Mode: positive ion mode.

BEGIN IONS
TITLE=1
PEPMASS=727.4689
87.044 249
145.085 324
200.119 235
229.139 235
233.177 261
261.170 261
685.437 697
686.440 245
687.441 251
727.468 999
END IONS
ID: Small ions: 87.044 C4H7O2+. RT = 10.0 min

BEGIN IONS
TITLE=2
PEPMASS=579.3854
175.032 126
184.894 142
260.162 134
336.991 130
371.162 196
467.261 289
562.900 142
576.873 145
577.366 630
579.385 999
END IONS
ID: Unknown. RT = 9.9 min

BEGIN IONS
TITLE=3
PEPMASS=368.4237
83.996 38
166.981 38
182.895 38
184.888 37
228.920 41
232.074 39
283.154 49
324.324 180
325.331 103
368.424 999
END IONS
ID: Best ion formula, uncertain: C25H54N+. This scan alone may not settle the call. RT = 10.3 min

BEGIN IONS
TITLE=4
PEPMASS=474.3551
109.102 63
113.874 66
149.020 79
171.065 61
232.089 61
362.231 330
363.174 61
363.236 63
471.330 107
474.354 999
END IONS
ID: Best ion formula, uncertain: C29H48NO4+. This scan alone may not settle the call. RT = 9.8 min

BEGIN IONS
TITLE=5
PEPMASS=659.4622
333.133 109
334.134 113
417.271 131
487.314 117 C26H44N2NaO5+ loss of C10H20O2
495.264 185
547.331 287 C28H48N2NaO7+ loss of C8H16
577.451 106
599.438 218 C34H60N2NaO5+ loss of C2H4O2
607.398 135
659.460 999 C36H64N2NaO7+ (precursor)
END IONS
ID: Likely formula C36H64N2O7 ([M+Na]+, ion C36H64N2NaO7+). This scan alone may not settle the call. (p = 0.84). RT = 9.8 min

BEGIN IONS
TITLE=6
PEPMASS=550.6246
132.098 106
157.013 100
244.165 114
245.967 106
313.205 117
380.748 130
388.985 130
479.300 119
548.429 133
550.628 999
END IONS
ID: Best ion formula, uncertain: C38H80N+. This scan alone may not settle the call. RT = 10.3 min

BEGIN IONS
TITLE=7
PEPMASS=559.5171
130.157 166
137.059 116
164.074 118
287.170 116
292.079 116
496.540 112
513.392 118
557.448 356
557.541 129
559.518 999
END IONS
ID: Best ion formula, uncertain: C34H68N2NaO2+. This ion alone may not settle the call. RT = 10.5 min

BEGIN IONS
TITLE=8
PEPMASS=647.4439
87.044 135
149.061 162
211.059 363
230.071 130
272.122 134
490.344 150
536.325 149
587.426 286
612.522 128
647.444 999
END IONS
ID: Small ions: 87.044 C4H7O2+. RT = 11.1 min

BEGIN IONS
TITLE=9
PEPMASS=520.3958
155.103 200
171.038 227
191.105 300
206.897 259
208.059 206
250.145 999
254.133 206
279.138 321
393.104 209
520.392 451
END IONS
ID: Small ions: 171.038 C6H7N2O4+. RT = 10.2 min

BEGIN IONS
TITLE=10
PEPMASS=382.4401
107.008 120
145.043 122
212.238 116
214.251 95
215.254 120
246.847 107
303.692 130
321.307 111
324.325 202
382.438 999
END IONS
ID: Best ion formula, uncertain: C26H56N+. This scan alone may not settle the call. RT = 9.3 min

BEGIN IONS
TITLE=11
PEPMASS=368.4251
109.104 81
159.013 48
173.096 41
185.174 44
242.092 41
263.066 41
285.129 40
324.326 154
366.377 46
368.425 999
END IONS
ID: Best ion formula, uncertain: C25H54N+. RT = 9.8 min

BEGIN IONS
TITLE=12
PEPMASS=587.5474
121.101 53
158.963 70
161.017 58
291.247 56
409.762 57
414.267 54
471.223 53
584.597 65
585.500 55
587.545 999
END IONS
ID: Best ion formula, uncertain: C36H72N2NaO2+. This ion alone may not settle the call. RT = 10.5 min

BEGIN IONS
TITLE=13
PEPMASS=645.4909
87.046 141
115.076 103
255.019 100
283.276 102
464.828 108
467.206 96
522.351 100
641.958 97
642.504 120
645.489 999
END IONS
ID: Best ion formula, uncertain: C34H70NaO9+. This ion alone may not settle the call. RT = 10.1 min

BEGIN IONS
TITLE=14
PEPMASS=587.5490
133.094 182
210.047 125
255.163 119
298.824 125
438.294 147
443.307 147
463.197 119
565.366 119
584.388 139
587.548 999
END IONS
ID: Best ion formula, uncertain: C36H72N2NaO2+. This ion alone may not settle the call. Some main peaks are unassigned, so the spectrum may be mixed. RT = 11.0 min

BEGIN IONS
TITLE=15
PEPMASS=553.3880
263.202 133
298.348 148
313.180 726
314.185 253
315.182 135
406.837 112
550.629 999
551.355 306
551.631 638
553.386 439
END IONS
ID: Best ion formula, uncertain: C33H54NaO5+. This scan alone may not settle the call. Some main peaks are unassigned, so the spectrum may be mixed. RT = 10.9 min

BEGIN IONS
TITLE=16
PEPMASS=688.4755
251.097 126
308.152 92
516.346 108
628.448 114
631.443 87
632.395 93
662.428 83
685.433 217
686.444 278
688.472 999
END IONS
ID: No annotation. RT = 10.2 min

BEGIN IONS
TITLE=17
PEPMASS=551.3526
139.072 133 C6H12NaO2+
167.068 123
185.079 409
265.068 164
439.228 111 C21H36NaO8+ loss of C8H16
479.252 107
491.335 297
492.329 133
549.343 179
551.354 999 C29H52NaO8+ (precursor)
END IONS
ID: Likely formula C29H52O8 ([M+Na]+, ion C29H52NaO8+). This scan alone may not settle the call. (p = 0.76). RT = 9.5 min

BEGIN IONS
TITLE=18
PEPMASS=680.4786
300.082 150
495.264 271 C30H40O4P+ loss of C12H27N
496.268 236
551.326 999 C34H48O4P+ loss of C8H19N
552.331 238
607.394 370
608.397 173
663.449 528 C42H64O4P+ loss of NH3
664.448 175 C41H63NO4P+ loss of CH4
678.409 150
END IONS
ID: [M+NH4]+ of C42H63O4P, probably Tris(2,4-di-tert-butylphenyl)phosphate, CC(C)(C)c1ccc(OP(=O)(Oc2ccc(C(C)(C)C)cc2C(C)(C)C)Oc2ccc(C(C)(C)C)cc2C(C)(C)C)c(C(C)(C)C)c1. Likely class: Organic phosphoric acids and derivatives. (p = 0.80). RT = 9.2 min.
Chance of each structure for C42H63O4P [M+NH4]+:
  Tris(2,4-di-tert-butylphenyl)phosphate, CC(C)(C)c1ccc(OP(=O)(Oc2ccc(C(C)(C)C)cc2C(C)(C)C)Oc2ccc(C(C)(C)C)cc2C(C)(C)C)c(C(C)(C)C)c1 0.80
  something else 0.20

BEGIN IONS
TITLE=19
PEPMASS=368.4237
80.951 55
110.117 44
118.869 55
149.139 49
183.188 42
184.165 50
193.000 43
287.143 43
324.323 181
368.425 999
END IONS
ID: Best ion formula, uncertain: C25H54N+. This scan alone may not settle the call. RT = 10.8 min

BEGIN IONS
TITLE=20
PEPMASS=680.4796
495.260 999 C30H40O4P+ loss of C12H27N
551.324 445 C34H48O4P+ loss of C8H19N
552.331 482
607.387 600 C38H56O4P+ loss of C4H11N
608.393 427
609.409 201
663.452 528 C42H64O4P+ loss of NH3
664.463 217
677.409 358
678.412 295
END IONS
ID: [M+NH4]+ of C42H63O4P; best candidate, uncertain: Tris(2,4-di-tert-butylphenyl)phosphate, CC(C)(C)c1ccc(OP(=O)(Oc2ccc(C(C)(C)C)cc2C(C)(C)C)Oc2ccc(C(C)(C)C)cc2C(C)(C)C)c(C(C)(C)C)c1. (p = 0.54). RT = 9.8 min.
Chance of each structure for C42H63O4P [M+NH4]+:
  Tris(2,4-di-tert-butylphenyl)phosphate, CC(C)(C)c1ccc(OP(=O)(Oc2ccc(C(C)(C)C)cc2C(C)(C)C)Oc2ccc(C(C)(C)C)cc2C(C)(C)C)c(C(C)(C)C)c1 0.54
  something else 0.46

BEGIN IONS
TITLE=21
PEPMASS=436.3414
80.951 150
84.085 119
121.103 97
149.023 999 C8H5O3+
150.031 121
167.027 93
172.041 91
184.899 100
371.161 95
416.310 87
END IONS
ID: Best ion formula, uncertain: C26H46NO4+. (p = 0.60). RT = 9.8 min

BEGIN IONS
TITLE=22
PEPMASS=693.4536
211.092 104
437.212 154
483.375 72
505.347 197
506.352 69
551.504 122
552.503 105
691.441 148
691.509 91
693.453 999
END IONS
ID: Not annotated. RT = 9.7 min

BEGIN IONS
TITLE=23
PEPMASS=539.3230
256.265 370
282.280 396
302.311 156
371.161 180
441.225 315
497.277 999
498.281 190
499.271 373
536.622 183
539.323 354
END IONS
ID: Composition C31H49NaO4P+; not identified further. This ion alone may not settle the call. Some main peaks are unassigned, so the spectrum may be mixed. RT = 10.4 min

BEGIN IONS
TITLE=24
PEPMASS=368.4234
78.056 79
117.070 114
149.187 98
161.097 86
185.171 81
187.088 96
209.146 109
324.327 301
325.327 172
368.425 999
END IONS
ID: Best ion formula, uncertain: C25H54N+. This scan alone may not settle the call. RT = 8.8 min

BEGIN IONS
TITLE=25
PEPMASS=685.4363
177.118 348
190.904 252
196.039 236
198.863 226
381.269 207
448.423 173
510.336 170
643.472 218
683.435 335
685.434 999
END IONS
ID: Best ion formula, uncertain: C42H63NaO4P+. This ion alone may not settle the call. RT = 10.0 min

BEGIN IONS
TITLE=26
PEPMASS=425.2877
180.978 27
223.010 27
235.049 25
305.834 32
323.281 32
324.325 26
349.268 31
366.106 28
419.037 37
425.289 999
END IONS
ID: Best ion formula, uncertain: C22H42NaO6+. This scan alone may not settle the call. RT = 8.6 min

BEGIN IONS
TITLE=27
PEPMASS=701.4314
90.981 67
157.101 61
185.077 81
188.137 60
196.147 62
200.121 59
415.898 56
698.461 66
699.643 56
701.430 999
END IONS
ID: Best ion formula, uncertain: C40H61O10+. This scan alone may not settle the call. RT = 11.0 min

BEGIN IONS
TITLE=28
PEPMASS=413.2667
90.928 94
101.064 84
119.085 82 C9H11+
189.015 588 C8H6NaO4+
198.185 85
301.141 740 C16H22NaO4+ loss of C8H16
302.141 135
304.163 86
369.222 86
413.265 999 C24H38NaO4+ (precursor)
END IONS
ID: Tentatively Dioctyl Phthalate, CCCCCCCCOC(=O)c1ccccc1C(=O)OCCCCCCCC or a related isomer (C24H38O4, [M+Na]+). (p = 0.52). RT = 9.8 min.
Chance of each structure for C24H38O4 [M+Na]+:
  Dioctyl Phthalate, CCCCCCCCOC(=O)c1ccccc1C(=O)OCCCCCCCC 0.32
  Diisooctyl phthalate, CC(C)CCCCCOC(=O)c1ccccc1C(=O)OCCCCCC(C)C 0.24
  CCCCCCC(C)OC(=O)c1ccccc1C(=O)OC(C)CCCCCC 0.05
  something else 0.39

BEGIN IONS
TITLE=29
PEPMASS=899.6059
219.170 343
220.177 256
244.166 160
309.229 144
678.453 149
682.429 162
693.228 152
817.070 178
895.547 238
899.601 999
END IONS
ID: Best ion formula, uncertain: C56H83O9+. This ion alone may not settle the call. RT = 10.2 min

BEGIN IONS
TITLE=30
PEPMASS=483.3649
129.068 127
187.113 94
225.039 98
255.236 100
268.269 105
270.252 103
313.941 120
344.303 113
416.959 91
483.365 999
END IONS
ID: Best ion formula, uncertain: C26H52NaO6+. This ion alone may not settle the call. RT = 9.7 min

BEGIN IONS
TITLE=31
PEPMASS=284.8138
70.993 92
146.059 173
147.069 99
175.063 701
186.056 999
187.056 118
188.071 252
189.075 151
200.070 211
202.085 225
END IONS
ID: Unknown. RT = 10.3 min

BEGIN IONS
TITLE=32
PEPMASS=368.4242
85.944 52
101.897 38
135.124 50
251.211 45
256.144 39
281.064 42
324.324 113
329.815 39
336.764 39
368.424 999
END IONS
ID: Best ion formula, uncertain: C25H54N+. This scan alone may not settle the call. RT = 9.3 min

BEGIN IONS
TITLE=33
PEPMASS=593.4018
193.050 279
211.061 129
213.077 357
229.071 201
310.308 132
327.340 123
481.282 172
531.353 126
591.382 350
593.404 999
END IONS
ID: Best ion formula, uncertain: C32H58NaO8+. This scan alone may not settle the call. RT = 10.1 min

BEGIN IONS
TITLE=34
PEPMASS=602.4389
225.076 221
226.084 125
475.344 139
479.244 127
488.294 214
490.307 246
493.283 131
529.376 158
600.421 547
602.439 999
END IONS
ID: Best ion formula, uncertain: C34H61NNaO6+. This scan alone may not settle the call. RT = 10.3 min

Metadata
Organism: Achromobacter xylosoxidans
MS platform: maXis
Study design: Clinical bacterial isolates from cystic fibrosis patients were grown on Todd Hewitt agar and profiled by LC-MS. Runs include isolates of several species plus blanks and mixed controls.
Preparation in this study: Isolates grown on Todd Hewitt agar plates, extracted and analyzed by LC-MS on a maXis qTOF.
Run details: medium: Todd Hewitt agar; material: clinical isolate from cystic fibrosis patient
Study: CF Strains Todd Hewitt Agar
Keywords: Cystic fibrosis, bacterial isolates
Repository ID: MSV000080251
